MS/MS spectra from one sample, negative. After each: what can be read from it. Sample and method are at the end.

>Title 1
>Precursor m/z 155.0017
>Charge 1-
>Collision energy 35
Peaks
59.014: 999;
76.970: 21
Tentative composition C3H7O5S-. A better scan would help confirm this. (p = 0.87). Retention 413 s.
Peak assignments: 59.014 = C2H3O2- loss of CH4O3S

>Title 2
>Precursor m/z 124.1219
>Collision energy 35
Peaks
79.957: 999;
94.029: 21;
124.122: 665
Reads as inorganic or metal-containing ion. A better scan would help confirm this. (p = 0.78). Retention 413 s.

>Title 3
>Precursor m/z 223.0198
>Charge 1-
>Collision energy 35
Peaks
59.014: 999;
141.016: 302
Likely salt cluster ion: C6H9O6Na2-. (p = 0.97). Retention 414 s.

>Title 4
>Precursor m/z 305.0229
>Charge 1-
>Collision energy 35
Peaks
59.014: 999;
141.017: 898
Likely salt cluster ion: C8H12O8Na3-. (p = 0.97). Retention 414 s.

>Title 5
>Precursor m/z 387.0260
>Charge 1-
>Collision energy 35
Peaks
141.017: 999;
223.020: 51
Likely salt cluster ion: C10H15O10Na4-. (p = 0.79). Retention 414 s.

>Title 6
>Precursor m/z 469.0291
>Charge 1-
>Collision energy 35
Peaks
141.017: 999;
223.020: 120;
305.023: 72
Likely salt cluster ion: C12H18O12Na5-. (p = 0.52). Retention 415 s.

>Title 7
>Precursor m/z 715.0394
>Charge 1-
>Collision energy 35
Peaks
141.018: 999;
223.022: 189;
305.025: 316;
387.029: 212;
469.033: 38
Likely salt cluster ion: C18H27O18Na8-. (p = 0.56). Retention 415 s.

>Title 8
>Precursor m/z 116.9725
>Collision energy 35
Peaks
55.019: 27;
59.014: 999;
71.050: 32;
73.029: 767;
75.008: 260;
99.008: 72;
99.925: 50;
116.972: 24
Not annotated. Retention 416 s.

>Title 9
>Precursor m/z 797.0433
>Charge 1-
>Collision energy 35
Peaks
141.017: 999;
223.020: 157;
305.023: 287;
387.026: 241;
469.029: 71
Likely salt cluster ion: C20H30O20Na9-. (p = 0.82). Retention 417 s.

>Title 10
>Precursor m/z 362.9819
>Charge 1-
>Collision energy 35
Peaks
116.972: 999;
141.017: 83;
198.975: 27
Likely salt cluster ion: C8H12O8ClNa4-. (p = 0.97). Retention 418 s.

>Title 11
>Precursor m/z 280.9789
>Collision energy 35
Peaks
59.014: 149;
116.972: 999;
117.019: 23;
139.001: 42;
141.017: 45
Likely salt cluster ion: C6H9O6ClNa3-. (p = 0.95). Retention 419 s.

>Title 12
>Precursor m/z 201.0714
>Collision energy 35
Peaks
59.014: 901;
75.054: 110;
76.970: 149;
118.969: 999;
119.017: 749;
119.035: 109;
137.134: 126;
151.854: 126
Fragments with one fitting formula: 59.014 C2H3O2-. The spectrum may be mixed. Retention 420 s.

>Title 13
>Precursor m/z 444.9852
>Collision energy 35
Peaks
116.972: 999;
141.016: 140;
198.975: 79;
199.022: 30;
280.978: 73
Reads as inorganic or metal-containing ion. (p = 0.80). Retention 421 s.

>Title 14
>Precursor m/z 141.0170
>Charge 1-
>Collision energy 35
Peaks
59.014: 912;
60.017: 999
The ion is C4H6NaO4-. Another ion of the same compound would help confirm this. Some main peaks are unassigned, so the spectrum may be mixed. Retention 422 s.

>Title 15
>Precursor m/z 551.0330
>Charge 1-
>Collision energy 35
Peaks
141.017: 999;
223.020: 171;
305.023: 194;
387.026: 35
Likely salt cluster ion: C14H21O14Na6-. (p = 0.94). Retention 422 s.

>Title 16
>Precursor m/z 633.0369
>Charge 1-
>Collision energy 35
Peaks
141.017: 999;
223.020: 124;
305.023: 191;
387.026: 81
Likely salt cluster ion: C16H24O16Na7-. (p = 0.91). Retention 423 s.

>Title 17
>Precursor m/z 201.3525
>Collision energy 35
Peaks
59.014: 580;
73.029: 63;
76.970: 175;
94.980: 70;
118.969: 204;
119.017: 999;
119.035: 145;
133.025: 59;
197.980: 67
No confident match or formula. Retention 424 s.

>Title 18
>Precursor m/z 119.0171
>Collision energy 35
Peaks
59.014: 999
Ion C4H7O2S-, likely [M-H]- of C4H8O2S; structure open. A better scan would help confirm this. (p = 0.83) The spectrum may be mixed. Retention 424 s.
Candidates for C4H8O2S [M-H]-, with the chance of each: 3-(Methylthio)propionic acid, CSCCC(=O)O: 0.25; 2-sulfanylethyl acetate, CC(=O)OCCS: 0.03; other: 0.72
Peak assignments: 59.014 = C2H3O2- loss of C2H4S

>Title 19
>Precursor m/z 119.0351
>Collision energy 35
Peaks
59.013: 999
The ion is C4H7O4-. A better scan would help confirm this. (p = 0.98) The spectrum may be mixed. Retention 425 s.
Peak assignments: 59.013 = C2H3O2- loss of C2H4O2

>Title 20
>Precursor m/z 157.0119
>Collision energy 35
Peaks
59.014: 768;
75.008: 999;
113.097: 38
Ion C4H6NaO5-, likely [M-H+HCOONa]- of C3H6O3; structure open. Another ion of the same compound would help confirm this. (p = 0.77) The spectrum may be mixed. Retention 427 s.
Peak assignments: 75.008 = C2H3O3- loss of C2H3NaO2; 59.014 = C2H3O2- loss of C2H3NaO3

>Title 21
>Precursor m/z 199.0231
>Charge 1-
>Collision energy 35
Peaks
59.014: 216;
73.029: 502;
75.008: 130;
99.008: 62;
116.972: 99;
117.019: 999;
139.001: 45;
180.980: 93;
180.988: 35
Fragments with one fitting formula: 117.019 C4H5O4-, 99.008 C4H3O3-, 75.008 C2H3O3-, 73.029 C3H5O2-, 59.014 C2H3O2-. Retention 428 s.

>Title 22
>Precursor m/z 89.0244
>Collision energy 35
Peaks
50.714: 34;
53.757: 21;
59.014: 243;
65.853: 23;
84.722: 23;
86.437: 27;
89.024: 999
Ion C3H5O3-, likely [M-H]- of C3H6O3; structure open. A better scan would help confirm this. (p = 0.90). Retention 430 s.
Candidates for C3H6O3 [M-H]-, with the chance of each: 3-hydroxypropionic acid, O=C(O)CCO: 0.33; 3-(hydroxymethyl)oxiran-2-ol, OCC1OC1O: 0.09; Methoxyacetic acid, COCC(=O)O: 0.09; other: 0.49
Peak assignments: 89.024 = precursor; 59.014 = C2H3O2- loss of CH2O

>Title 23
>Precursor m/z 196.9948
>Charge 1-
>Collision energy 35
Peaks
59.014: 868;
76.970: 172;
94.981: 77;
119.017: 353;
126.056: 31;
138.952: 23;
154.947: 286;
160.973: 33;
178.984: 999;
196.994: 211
Formula candidates: C5H9O4S2-, score 0.88. The first would be C5H10O4S2 as [M-H]-. If C5H9O4S2-: main product ions: 178.984 C5H7O3S2-, 154.947 C2H3O4S2-, 119.017 C4H7O2S-, 94.981 CH3O3S-, 76.970 CHO2S-, 59.014 C2H3O2-. Losses from the precursor: H2O to 178.984, C3H6 to 154.947. Retention 431 s.

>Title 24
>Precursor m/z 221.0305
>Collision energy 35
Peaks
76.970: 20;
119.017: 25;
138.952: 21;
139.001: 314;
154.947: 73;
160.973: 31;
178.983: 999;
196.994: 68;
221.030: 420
Reads as inorganic or metal-containing ion. A better scan would help confirm this. (p = 0.78). Retention 431 s.

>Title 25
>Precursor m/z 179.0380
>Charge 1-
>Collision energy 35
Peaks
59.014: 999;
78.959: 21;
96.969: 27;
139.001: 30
Tentative composition C6H11O4S-. (p = 0.54). Retention 432 s.
Peak assignments: 59.014 = C2H3O2-

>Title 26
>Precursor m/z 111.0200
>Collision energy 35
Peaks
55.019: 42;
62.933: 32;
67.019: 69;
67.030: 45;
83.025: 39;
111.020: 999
Ion C4H3N2O2-, likely [M-H]- of C4H4N2O2; structure open. (p = 0.98). Retention 433 s.
Candidates for C4H4N2O2 [M-H]-, with the chance of each: 3H-imidazole-4-carboxylic acid, O=C(O)c1c[nH]cn1: 0.28; other: 0.72
Peak assignments: 111.020 = precursor; 83.025 = C3H3N2O- loss of CO; 67.030 = C3H3N2- loss of CO2; 55.019 = C3H3O- loss of CN2O

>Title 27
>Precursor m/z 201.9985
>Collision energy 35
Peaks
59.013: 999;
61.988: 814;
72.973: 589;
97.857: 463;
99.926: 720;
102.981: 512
Reads as inorganic or metal-containing ion. (p = 0.65) The spectrum may be mixed. Retention 434 s.

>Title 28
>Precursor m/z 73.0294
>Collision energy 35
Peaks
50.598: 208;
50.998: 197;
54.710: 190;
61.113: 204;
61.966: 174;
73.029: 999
The ion is C3H5O2-. Another ion of the same compound would help confirm this. Retention 435 s.

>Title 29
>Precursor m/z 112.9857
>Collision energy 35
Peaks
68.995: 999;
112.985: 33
[M-H]- of C2HF3O2, probably Trifluoroacetic acid, O=C(O)C(F)(F)F. A better scan would help confirm this. (p = 0.77). Retention 441 s.
Candidates for C2HF3O2 [M-H]-, with the chance of each: Trifluoroacetic acid, O=C(O)C(F)(F)F: 0.77; other: 0.23
Peak assignments: 112.985 = precursor; 68.995 = CF3- loss of CO2

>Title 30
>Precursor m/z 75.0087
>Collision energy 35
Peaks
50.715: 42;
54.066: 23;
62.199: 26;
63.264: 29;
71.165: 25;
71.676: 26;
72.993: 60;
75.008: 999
The ion is C2H3O3-. A better scan would help confirm this. Retention 450 s.

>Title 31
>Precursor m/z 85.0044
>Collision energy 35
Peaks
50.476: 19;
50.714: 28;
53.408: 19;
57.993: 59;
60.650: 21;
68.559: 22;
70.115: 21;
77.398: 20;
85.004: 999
The ion is C2HN2O2-. A better scan would help confirm this. Retention 451 s.

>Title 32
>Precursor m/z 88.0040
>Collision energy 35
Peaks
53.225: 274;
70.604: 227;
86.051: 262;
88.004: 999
The ion is C2H2NO3-. A better scan would help confirm this. Retention 451 s.

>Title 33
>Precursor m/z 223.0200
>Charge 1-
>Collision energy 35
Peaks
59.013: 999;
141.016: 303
Likely salt cluster ion: C6H9O6Na2-. (p = 0.97). Retention 453 s.

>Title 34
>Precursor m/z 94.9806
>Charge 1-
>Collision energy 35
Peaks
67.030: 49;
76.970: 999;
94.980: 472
Reads as inorganic or metal-containing ion. (p = 0.80). Retention 454 s.

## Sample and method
Sample origin: Homo sapiens
Mass spectrometer: Thermo Orbitrap Fusion Lumos Tribrid
Method: HILIC negative mode
Clinical group: leukemia
Material: pre-infusion CD19 CAR-T cells
This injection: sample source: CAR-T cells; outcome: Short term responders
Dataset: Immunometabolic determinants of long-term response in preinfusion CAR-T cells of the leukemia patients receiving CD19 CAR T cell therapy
